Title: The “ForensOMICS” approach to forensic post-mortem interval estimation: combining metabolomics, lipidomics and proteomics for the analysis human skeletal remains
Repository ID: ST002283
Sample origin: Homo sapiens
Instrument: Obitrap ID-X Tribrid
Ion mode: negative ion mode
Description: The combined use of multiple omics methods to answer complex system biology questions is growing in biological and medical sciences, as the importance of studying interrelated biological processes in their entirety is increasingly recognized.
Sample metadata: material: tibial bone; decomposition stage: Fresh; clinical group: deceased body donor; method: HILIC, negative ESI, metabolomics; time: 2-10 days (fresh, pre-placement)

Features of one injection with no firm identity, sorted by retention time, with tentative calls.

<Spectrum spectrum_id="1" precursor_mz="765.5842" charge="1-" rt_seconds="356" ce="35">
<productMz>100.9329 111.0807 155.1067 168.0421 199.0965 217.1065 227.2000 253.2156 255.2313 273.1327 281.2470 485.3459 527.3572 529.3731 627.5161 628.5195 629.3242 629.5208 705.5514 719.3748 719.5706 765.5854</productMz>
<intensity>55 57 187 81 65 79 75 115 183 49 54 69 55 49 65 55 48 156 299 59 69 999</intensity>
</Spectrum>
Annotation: Best ion formula, uncertain: C45H81O9-. This scan alone may not settle the call. Confidence 0.77.
Annotated peaks: 111.0807 = C7H11O-; 155.1067 = C9H15O2-; 168.0421 = C8H8O4-•; 199.0965 = C10H15O4-; 217.1065 = C10H17O5-; 227.2000 = C14H27O2-; 253.2156 = C16H29O2-; 255.2313 = C16H31O2-; 273.1327 = C13H21O6-; 281.2470 = C18H33O2-; 485.3459 = C27H49O7-; 527.3572 = C29H51O8-; 529.3731 = C29H53O8-; 627.5161 = C37H71O7-; 628.5195 = C44H68O2-•; 765.5854 = precursor

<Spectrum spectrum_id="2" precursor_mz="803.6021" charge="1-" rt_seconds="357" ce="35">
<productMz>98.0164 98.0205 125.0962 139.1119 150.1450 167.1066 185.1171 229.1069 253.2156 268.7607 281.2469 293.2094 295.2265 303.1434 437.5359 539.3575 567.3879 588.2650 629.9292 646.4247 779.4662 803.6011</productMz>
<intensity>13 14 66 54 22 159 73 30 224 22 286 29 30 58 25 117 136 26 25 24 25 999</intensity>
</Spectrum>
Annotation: Best ion formula, uncertain: C48H83O9-.
Annotated peaks: 125.0962 = C8H13O-; 139.1119 = C9H15O-; 167.1066 = C10H15O2-; 185.1171 = C10H17O3-; 229.1069 = C11H17O5-; 253.2156 = C16H29O2-; 281.2469 = C18H33O2-; 295.2265 = C18H31O3-; 303.1434 = C14H23O7-; 539.3575 = C30H51O8-; 567.3879 = C32H55O8-; 803.6011 = precursor

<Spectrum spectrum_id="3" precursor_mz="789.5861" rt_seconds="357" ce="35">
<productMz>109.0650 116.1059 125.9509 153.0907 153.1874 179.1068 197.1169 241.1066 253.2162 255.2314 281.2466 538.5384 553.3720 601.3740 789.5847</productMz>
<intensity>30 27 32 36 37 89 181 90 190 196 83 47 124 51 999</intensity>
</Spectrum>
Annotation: Best ion formula, uncertain: C47H81O9-.
Annotated peaks: 109.0650 = C7H9O-; 153.0907 = C9H13O2-; 179.1068 = C11H15O2-; 197.1169 = C11H17O3-; 241.1066 = C12H17O5-; 253.2162 = C16H29O2-; 255.2314 = C16H31O2-; 281.2466 = C18H33O2-; 553.3720 = C31H53O8-; 789.5847 = precursor

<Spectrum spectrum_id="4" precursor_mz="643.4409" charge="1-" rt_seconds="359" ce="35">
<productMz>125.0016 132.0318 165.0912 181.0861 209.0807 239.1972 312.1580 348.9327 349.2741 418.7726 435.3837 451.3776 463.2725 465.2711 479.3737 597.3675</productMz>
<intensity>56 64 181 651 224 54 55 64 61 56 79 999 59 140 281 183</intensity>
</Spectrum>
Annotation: Best ion formula, uncertain: C35H63O10-. Confidence 0.61.
Annotated peaks: 165.0912 = C10H13O2-; 181.0861 = C10H13O3-; 209.0807 = C11H13O4-; 451.3776 = C28H51O4-

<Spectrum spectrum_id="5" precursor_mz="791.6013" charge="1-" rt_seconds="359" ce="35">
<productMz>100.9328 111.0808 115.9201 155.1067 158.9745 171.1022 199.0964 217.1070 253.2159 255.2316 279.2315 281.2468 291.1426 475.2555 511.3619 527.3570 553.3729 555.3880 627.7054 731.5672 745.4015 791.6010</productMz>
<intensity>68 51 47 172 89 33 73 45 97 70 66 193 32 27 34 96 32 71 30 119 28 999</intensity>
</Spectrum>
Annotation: Best ion formula, uncertain: C47H83O9-. Confidence 0.89.
Annotated peaks: 111.0808 = C7H11O-; 155.1067 = C9H15O2-; 171.1022 = C9H15O3-; 199.0964 = C10H15O4-; 217.1070 = C10H17O5-; 253.2159 = C16H29O2-; 255.2316 = C16H31O2-; 279.2315 = C18H31O2-; 281.2468 = C18H33O2-; 291.1426 = C13H23O7-; 511.3619 = C29H51O7-; 527.3570 = C29H51O8-; 553.3729 = C31H53O8-; 555.3880 = C31H55O8-; 791.6010 = precursor

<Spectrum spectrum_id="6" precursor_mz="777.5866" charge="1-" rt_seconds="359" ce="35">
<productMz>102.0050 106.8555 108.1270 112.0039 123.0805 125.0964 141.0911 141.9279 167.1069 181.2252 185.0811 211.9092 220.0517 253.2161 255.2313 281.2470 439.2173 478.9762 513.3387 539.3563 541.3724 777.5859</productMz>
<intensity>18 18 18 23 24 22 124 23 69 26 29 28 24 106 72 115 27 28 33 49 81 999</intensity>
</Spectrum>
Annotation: Best ion formula, uncertain: C46H81O9-.
Annotated peaks: 123.0805 = C8H11O-; 125.0964 = C8H13O-; 141.0911 = C8H13O2-; 167.1069 = C10H15O2-; 185.0811 = C9H13O4-; 220.0517 = C15H8O2-•; 253.2161 = C16H29O2-; 255.2313 = C16H31O2-; 281.2470 = C18H33O2-; 539.3563 = C30H51O8-; 541.3724 = C30H53O8-; 777.5859 = precursor

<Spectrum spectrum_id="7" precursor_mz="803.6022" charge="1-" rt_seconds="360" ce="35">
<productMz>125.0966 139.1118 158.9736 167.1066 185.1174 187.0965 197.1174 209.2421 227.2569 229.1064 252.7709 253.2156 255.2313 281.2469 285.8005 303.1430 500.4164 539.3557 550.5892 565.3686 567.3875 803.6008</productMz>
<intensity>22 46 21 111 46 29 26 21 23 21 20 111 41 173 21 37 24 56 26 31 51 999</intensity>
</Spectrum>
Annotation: Best ion formula, uncertain: C48H83O9-.
Annotated peaks: 125.0966 = C8H13O-; 139.1118 = C9H15O-; 167.1066 = C10H15O2-; 185.1174 = C10H17O3-; 187.0965 = C9H15O4-; 197.1174 = C11H17O3-; 229.1064 = C11H17O5-; 253.2156 = C16H29O2-; 255.2313 = C16H31O2-; 281.2469 = C18H33O2-; 303.1430 = C14H23O7-; 539.3557 = C30H51O8-; 567.3875 = C32H55O8-; 803.6008 = precursor

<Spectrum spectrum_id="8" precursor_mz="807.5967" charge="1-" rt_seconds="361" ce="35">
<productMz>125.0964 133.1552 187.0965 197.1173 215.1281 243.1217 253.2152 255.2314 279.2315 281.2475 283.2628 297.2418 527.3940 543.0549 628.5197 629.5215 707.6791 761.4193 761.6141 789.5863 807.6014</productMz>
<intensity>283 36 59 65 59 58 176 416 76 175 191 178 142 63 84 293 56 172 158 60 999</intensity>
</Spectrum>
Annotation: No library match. Formula: undetermined. Losses from the precursor: H2O to 789.5863.

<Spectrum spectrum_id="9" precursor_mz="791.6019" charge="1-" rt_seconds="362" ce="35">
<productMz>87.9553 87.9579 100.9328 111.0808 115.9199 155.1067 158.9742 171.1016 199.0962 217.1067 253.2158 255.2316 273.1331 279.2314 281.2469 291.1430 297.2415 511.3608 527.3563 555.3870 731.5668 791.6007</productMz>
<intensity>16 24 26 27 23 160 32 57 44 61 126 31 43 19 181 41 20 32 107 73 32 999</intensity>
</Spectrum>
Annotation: Best ion formula, uncertain: C47H83O9-. Confidence 0.89.
Annotated peaks: 111.0808 = C7H11O-; 155.1067 = C9H15O2-; 171.1016 = C9H15O3-; 199.0962 = C10H15O4-; 217.1067 = C10H17O5-; 253.2158 = C16H29O2-; 255.2316 = C16H31O2-; 273.1331 = C13H21O6-; 279.2314 = C18H31O2-; 281.2469 = C18H33O2-; 291.1430 = C13H23O7-; 297.2415 = C18H33O3-; 511.3608 = C29H51O7-; 527.3563 = C29H51O8-; 555.3870 = C31H55O8-; 791.6007 = precursor

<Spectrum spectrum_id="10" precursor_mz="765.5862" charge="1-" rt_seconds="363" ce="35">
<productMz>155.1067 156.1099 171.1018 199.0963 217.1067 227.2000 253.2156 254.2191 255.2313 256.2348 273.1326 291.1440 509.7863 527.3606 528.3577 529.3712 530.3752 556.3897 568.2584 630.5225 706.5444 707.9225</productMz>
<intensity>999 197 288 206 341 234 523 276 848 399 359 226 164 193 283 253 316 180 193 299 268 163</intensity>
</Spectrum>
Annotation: Best ion formula, uncertain: C45H81O9-. Confidence 0.80.
Annotated peaks: 155.1067 = C9H15O2-; 171.1018 = C9H15O3-; 199.0963 = C10H15O4-; 217.1067 = C10H17O5-; 227.2000 = C14H27O2-; 253.2156 = C16H29O2-; 255.2313 = C16H31O2-; 273.1326 = C13H21O6-; 291.1440 = C13H23O7-; 529.3712 = C29H53O8-

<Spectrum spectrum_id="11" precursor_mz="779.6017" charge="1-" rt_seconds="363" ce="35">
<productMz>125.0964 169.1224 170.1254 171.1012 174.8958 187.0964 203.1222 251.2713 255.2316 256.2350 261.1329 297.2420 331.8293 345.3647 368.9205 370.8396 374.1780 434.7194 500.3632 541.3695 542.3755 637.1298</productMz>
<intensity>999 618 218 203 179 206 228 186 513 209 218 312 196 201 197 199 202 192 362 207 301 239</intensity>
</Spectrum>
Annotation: Ion formula C46H83O9-; adduct and structure open. This scan alone may not settle the call.

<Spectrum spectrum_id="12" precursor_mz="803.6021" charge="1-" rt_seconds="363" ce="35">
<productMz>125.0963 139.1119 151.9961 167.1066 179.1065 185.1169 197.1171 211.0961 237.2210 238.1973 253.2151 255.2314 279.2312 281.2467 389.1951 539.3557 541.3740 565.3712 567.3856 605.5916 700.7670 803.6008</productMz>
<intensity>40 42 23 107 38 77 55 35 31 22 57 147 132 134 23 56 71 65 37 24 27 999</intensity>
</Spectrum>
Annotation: Best ion formula, uncertain: C48H83O9-.
Annotated peaks: 125.0963 = C8H13O-; 139.1119 = C9H15O-; 167.1066 = C10H15O2-; 179.1065 = C11H15O2-; 185.1169 = C10H17O3-; 197.1171 = C11H17O3-; 211.0961 = C11H15O4-; 237.2210 = C16H29O-; 253.2151 = C16H29O2-; 255.2314 = C16H31O2-; 279.2312 = C18H31O2-; 281.2467 = C18H33O2-; 389.1951 = C22H29O6-; 539.3557 = C30H51O8-; 565.3712 = C32H53O8-; 567.3856 = C32H55O8-; 803.6008 = precursor

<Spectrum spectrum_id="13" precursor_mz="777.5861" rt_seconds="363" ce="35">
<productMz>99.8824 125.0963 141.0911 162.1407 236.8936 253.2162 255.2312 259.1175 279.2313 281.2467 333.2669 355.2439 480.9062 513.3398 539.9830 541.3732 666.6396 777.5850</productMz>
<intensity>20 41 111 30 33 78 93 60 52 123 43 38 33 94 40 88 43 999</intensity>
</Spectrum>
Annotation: Best ion formula, uncertain: C46H81O9-.
Annotated peaks: 125.0963 = C8H13O-; 141.0911 = C8H13O2-; 162.1407 = C12H18-•; 253.2162 = C16H29O2-; 255.2312 = C16H31O2-; 259.1175 = C12H19O6-; 279.2313 = C18H31O2-; 281.2467 = C18H33O2-; 513.3398 = C28H49O8-; 541.3732 = C30H53O8-; 777.5850 = precursor

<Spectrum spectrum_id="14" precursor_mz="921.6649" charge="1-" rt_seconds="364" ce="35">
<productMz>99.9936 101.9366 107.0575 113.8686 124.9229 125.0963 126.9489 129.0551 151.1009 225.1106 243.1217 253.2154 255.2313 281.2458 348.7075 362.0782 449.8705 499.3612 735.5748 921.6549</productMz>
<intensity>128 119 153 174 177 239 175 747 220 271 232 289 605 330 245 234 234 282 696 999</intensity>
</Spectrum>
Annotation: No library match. Formula: undetermined.

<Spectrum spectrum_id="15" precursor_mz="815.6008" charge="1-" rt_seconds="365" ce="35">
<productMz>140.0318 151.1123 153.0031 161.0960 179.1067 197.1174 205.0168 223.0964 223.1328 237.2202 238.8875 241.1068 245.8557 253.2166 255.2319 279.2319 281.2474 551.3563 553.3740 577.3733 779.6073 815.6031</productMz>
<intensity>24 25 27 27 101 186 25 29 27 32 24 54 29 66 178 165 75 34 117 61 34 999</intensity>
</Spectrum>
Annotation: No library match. Formula: undetermined.

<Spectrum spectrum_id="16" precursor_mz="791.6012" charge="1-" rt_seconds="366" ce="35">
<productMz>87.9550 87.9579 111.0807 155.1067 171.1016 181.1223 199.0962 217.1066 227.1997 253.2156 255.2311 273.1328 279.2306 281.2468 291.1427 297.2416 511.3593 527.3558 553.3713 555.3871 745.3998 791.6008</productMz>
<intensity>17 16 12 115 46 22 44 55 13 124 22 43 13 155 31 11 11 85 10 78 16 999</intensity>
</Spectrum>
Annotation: Best ion formula, uncertain: C47H83O9-. Confidence 0.89.
Annotated peaks: 111.0807 = C7H11O-; 155.1067 = C9H15O2-; 171.1016 = C9H15O3-; 181.1223 = C11H17O2-; 199.0962 = C10H15O4-; 217.1066 = C10H17O5-; 227.1997 = C14H27O2-; 253.2156 = C16H29O2-; 255.2311 = C16H31O2-; 273.1328 = C13H21O6-; 279.2306 = C18H31O2-; 281.2468 = C18H33O2-; 291.1427 = C13H23O7-; 297.2416 = C18H33O3-; 527.3558 = C29H51O8-; 553.3713 = C31H53O8-; 555.3871 = C31H55O8-; 791.6008 = precursor

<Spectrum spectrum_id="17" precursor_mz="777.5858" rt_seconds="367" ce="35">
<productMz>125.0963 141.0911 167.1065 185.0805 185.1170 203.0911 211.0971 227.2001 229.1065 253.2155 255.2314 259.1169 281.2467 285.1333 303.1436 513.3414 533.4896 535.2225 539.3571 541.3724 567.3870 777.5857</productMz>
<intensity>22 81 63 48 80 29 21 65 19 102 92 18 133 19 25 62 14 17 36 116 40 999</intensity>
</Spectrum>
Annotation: Best ion formula, uncertain: C46H81O9-.
Annotated peaks: 125.0963 = C8H13O-; 141.0911 = C8H13O2-; 167.1065 = C10H15O2-; 185.0805 = C9H13O4-; 185.1170 = C10H17O3-; 203.0911 = C9H15O5-; 211.0971 = C11H15O4-; 227.2001 = C14H27O2-; 229.1065 = C11H17O5-; 253.2155 = C16H29O2-; 255.2314 = C16H31O2-; 259.1169 = C12H19O6-; 281.2467 = C18H33O2-; 285.1333 = C14H21O6-; 303.1436 = C14H23O7-; 513.3414 = C28H49O8-; 533.4896 = C35H65O3-; 539.3571 = C30H51O8-; 541.3724 = C30H53O8-; 567.3870 = C32H55O8-; 777.5857 = precursor

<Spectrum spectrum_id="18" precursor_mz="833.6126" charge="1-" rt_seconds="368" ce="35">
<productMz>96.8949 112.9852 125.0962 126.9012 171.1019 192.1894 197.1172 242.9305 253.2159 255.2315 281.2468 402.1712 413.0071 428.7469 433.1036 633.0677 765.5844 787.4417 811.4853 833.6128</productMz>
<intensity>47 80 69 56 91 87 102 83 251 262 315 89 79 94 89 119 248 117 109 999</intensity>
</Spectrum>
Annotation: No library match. Formula: undetermined.

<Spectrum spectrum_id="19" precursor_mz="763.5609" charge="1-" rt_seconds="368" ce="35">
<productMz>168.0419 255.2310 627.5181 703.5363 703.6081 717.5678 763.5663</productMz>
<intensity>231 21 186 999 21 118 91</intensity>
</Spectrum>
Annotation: A weak lead: SM 34:1;O3, C39H79N2O7P, [M+HCOO]-. This scan alone may not settle the call. Confidence 0.69.
Annotated peaks: 168.0419 = C4H11NO4P-; 703.5363 = C38H76N2O7P-

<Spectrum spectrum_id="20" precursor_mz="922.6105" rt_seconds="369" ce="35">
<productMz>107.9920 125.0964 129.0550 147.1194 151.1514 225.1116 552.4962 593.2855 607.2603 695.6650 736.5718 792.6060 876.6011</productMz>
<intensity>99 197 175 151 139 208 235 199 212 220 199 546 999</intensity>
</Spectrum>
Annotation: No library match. Formula: undetermined. The spectrum may be mixed.

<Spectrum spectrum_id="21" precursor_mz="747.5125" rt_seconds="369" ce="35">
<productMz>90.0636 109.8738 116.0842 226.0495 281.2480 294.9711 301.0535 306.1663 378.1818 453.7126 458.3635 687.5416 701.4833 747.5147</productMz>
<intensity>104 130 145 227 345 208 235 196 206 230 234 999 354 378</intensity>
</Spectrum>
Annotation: Ion formula C40H76O10P-; adduct and structure open. This scan alone may not settle the call. The spectrum may be mixed.

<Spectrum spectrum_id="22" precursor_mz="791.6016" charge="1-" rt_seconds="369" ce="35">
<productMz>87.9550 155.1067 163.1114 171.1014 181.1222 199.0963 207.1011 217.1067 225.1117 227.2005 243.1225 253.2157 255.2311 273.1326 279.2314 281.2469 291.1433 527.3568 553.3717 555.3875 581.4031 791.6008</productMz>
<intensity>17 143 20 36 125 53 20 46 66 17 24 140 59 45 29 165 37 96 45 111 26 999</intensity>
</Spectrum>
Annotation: Best ion formula, uncertain: C47H83O9-. Confidence 0.90.
Annotated peaks: 155.1067 = C9H15O2-; 163.1114 = C11H15O-; 171.1014 = C9H15O3-; 181.1222 = C11H17O2-; 199.0963 = C10H15O4-; 207.1011 = C12H15O3-; 217.1067 = C10H17O5-; 225.1117 = C12H17O4-; 227.2005 = C14H27O2-; 243.1225 = C12H19O5-; 253.2157 = C16H29O2-; 255.2311 = C16H31O2-; 273.1326 = C13H21O6-; 279.2314 = C18H31O2-; 281.2469 = C18H33O2-; 291.1433 = C13H23O7-; 527.3568 = C29H51O8-; 553.3717 = C31H53O8-; 555.3875 = C31H55O8-; 581.4031 = C33H57O8-; 791.6008 = precursor
